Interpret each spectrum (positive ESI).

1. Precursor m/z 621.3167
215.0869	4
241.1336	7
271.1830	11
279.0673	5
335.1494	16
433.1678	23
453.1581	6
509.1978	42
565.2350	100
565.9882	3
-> The ion is C33H51O7P2+. A better scan would help confirm this. Some main peaks are unassigned, so the spectrum may be mixed. tR 32.6 min.

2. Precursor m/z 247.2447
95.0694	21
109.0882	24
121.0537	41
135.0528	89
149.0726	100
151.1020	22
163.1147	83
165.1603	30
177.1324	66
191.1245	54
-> The ion is C18H31+. A better scan would help confirm this. Some main peaks are unassigned, so the spectrum may be mixed. tR 33.4 min.

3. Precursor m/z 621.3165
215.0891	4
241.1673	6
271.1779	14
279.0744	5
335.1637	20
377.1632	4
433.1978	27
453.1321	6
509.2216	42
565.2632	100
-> The ion is C33H51O7P2+. A better scan would help confirm this. tR 33.6 min.

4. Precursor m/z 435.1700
154.0915	5
171.1189	11	C13H15+
182.9849	10	C7H4O4P+
228.9479	100
378.4420	3
379.1008	84
417.3403	8
418.3826	10
-> Likely formula C19H32O7P2 ([M+H]+, ion C19H33O7P2+). Class: Benzene and substituted derivatives. A better scan would help confirm this. Estimated probability 0.88. tR 33.7 min.
Candidates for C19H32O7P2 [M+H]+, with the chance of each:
  CC(C)(C)c1ccc(OP2OCC(CO)(COP(O)O)CO2)c(C(C)(C)C)c1 (in silico), p=16%
  none of these, p=84%

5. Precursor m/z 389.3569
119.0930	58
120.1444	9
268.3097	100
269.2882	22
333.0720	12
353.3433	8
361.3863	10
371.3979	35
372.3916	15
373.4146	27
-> The ion is C25H45N2O+. A better scan would help confirm this. tR 33.8 min.

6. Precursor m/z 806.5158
152.0082	6	C3H3N3NaO3+
184.0753	2
219.1765	5
241.1587	5
370.1776	20
588.3470	15
806.5156	100	C48H69N3NaO6+ precursor
-> Tentatively CC(C)Cc1cc(Cn2c(=O)n(Cc3cc(CC(C)C)c(O)c(C(C)(C)C)c3)c(=O)n(Cc3cc(CC(C)C)c(O)c(C(C)(C)C)c3)c2=O)cc(C(C)(C)C)c1O or a related isomer (C48H69N3O6, [M+Na]+). Class: Benzene and substituted derivatives. Estimated probability 0.51. tR 34.1 min.
Candidates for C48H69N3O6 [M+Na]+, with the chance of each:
  Irganox 3114, CC(C)(C)c1cc(Cn2c(=O)n(Cc3cc(C(C)(C)C)c(O)c(C(C)(C)C)c3)c(=O)n(Cc3cc(C(C)(C)C)c(O)c(C(C)(C)C)c3)c2=O)cc(C(C)(C)C)c1O, p=30%
  CC(C)Cc1cc(Cn2c(=O)n(Cc3cc(CC(C)C)c(O)c(C(C)(C)C)c3)c(=O)n(Cc3cc(CC(C)C)c(O)c(C(C)(C)C)c3)c2=O)cc(C(C)(C)C)c1O, p=3%
  none of these, p=67%

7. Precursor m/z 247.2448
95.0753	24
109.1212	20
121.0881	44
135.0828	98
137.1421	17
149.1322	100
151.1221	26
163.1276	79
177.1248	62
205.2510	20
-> The ion is C18H31+. A better scan would help confirm this. Some main peaks are unassigned, so the spectrum may be mixed. tR 34.5 min.

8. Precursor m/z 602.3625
135.0816	1
166.0242	22	C4H5N3NaO3+
219.1767	12
241.1592	2
384.1934	18
602.3630	100	C34H49N3NaO5+ precursor
-> Tentatively Cn1c(=O)n(Cc2cc(C(C)(C)C)c(O)c(C(C)(C)C)c2)c(=O)n(Cc2cc(C(C)(C)C)c(O)c(C(C)(C)C)c2)c1=O or a related isomer (C34H49N3O5, [M+Na]+). Class: Benzene and substituted derivatives. Estimated probability 0.52. tR 34.5 min.
Candidates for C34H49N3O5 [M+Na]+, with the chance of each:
  Cn1c(=O)n(Cc2cc(C(C)(C)C)c(O)c(C(C)(C)C)c2)c(=O)n(Cc2cc(C(C)(C)C)c(O)c(C(C)(C)C)c2)c1=O, p=46%
  none of these, p=54%

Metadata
Source: Mus musculus
Acquired on: LTQ Orbitrap Velos
Preparation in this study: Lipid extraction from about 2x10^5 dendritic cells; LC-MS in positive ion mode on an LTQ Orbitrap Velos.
Method: lipidomics, positive mode, LTQ Orbitrap Velos
Time: 0 h
Material: dendritic cells
Treatment: untreated
Title: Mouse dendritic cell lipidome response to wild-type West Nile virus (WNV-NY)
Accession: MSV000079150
